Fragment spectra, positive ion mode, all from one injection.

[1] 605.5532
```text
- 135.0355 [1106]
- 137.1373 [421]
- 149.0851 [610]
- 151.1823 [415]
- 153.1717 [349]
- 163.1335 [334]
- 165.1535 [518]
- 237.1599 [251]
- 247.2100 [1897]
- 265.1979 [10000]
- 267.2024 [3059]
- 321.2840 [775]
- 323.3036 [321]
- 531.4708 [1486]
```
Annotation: Tentative composition C39H73O4+. This scan alone may not settle the call. Some main peaks are unassigned, so the spectrum may be mixed. RT 19.0 min.

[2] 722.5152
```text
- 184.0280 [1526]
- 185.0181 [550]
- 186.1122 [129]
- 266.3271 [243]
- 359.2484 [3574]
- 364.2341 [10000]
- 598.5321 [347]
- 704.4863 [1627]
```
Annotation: Tentative composition C41H73NO7P+. This scan alone may not settle the call. RT 19.1 min.

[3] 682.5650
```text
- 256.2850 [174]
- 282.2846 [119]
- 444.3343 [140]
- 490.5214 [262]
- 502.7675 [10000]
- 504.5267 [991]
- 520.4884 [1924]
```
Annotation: Likely inorganic or metal-containing ion. This scan alone may not settle the call. RT 19.2 min.

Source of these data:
Organism or sample type: Homo sapiens
MS platform: LTQ Orbitrap Velos
This injection: strain: HEK293T; material: cells; treatment: viral protein NSP1 plasmid; time: 48 h
Study: A global lipid map reveals host dependency factors conserved across SARS-CoV-2 variants
MassIVE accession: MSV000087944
